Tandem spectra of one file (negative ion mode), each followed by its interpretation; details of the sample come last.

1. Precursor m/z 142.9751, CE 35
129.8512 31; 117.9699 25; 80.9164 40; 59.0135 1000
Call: Ion formula probably C2H4ClO5-. Another ion of the same compound would help confirm this. (p = 0.80) The spectrum may be mixed. Retention time: 1013 s.

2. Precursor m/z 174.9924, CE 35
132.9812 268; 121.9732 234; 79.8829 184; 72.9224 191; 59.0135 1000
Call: Mass differences fit C2H2O to 132.9812. Retention time: 1010 s.

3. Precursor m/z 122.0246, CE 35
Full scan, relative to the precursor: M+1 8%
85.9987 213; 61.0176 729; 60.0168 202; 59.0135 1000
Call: Composition C6H4NO2-; not identified further. This scan alone may not settle the call. Retention time: 1014 s.

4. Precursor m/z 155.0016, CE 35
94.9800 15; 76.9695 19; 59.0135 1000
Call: Ion formula probably C3H7O5S-. The call may need more than this one scan. (p = 0.79). Retention time: 1011 s.
Ranked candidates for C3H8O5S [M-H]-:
- 0.45 LLQ, O=S(=O)(O)CC(O)CO
- 0.03 2,2-dihydroxypropane-1-sulfonic acid, CC(O)(O)CS(=O)(=O)O
- 0.52 not listed

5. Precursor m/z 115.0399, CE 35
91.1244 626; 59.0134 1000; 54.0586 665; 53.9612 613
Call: Composition C5H7O3-; not identified further. This scan alone may not settle the call. Much of the strong signal is not assigned to this ion. The spectrum may be mixed. Retention time: 1010 s.

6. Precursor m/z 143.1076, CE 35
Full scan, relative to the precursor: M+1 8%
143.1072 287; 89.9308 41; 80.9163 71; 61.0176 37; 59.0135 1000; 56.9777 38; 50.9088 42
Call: Ion C8H15O2-, likely [M-H]- of C8H16O2; structure open. This scan alone may not settle the call. (p = 0.73). Retention time: 1009 s.
Ranked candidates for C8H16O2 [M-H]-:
- 0.22 Hexyl acetate, CCCCCCOC(C)=O
- 0.78 not listed

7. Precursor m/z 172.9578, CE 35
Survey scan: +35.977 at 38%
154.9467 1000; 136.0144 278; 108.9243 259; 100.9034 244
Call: Likely inorganic or metal-containing ion. (p = 0.65). Retention time: 1012 s.

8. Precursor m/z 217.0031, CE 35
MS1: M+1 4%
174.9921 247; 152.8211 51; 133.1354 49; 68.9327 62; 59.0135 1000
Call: Mass differences fit C2H2O to 174.9921. Tentative formulas, best first: C4H11O6P2- (score 0.23, explains 68%). Retention time: 1013 s.

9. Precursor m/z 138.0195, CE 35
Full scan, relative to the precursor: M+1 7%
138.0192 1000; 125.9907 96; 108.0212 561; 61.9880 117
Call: Composition C6H4NO3-; not identified further. Retention time: 1011 s.

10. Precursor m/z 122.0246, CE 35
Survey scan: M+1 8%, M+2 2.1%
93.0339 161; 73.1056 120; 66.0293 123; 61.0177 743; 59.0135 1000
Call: Composition C6H4NO2-; not identified further. This scan alone may not settle the call. Retention time: 1009 s.

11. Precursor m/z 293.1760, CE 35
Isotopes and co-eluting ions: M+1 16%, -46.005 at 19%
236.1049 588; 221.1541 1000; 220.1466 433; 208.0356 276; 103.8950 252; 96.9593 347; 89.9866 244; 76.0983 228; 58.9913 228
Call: Composition C17H25O4-; not identified further. This scan alone may not settle the call. (p = 0.98). Retention time: 1012 s.

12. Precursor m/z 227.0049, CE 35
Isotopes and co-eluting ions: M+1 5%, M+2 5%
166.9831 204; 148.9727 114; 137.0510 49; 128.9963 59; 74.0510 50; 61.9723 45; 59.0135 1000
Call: Mass differences fit C2H4O2 to 166.9831. Retention time: 1009 s.

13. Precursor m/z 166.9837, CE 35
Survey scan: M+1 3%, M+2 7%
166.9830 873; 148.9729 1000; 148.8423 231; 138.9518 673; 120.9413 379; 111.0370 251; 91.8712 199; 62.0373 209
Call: Likely inorganic or metal-containing ion. This scan alone may not settle the call. (p = 0.78). Retention time: 1014 s.

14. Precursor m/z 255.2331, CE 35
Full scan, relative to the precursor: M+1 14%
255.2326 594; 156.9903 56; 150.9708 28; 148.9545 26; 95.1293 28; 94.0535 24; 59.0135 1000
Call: Ion C16H31O2-, likely [M-H]- of C16H32O2; structure open. (p = 0.83). Retention time: 1011 s.
Ranked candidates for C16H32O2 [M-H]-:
- 0.13 Tetradecyl acetate, CCCCCCCCCCCCCCOC(C)=O
- 0.03 tetradecan-2-yl acetate, CCCCCCCCCCCCC(C)OC(C)=O
- 0.84 not listed

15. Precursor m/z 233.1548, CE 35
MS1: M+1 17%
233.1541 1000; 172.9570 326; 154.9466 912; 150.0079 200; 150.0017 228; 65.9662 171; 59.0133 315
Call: Ion formula probably C15H21O2-. This scan alone may not settle the call. Much of the strong signal is not assigned to this ion. Retention time: 1014 s.

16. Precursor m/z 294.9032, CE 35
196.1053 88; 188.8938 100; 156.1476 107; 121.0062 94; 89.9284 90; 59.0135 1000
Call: Reads as salt cluster ion (C4H6O8ClK2-). This scan alone may not settle the call. (p = 0.95). Retention time: 1010 s.

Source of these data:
Organism: Vibrio cholerae
MS platform: Thermo Fusion Orbitrap
Sample: strain: N16961 background; material: bacterial cells; method: hilic neg; sample source: Bacterial origin; factor: mutanat
Project: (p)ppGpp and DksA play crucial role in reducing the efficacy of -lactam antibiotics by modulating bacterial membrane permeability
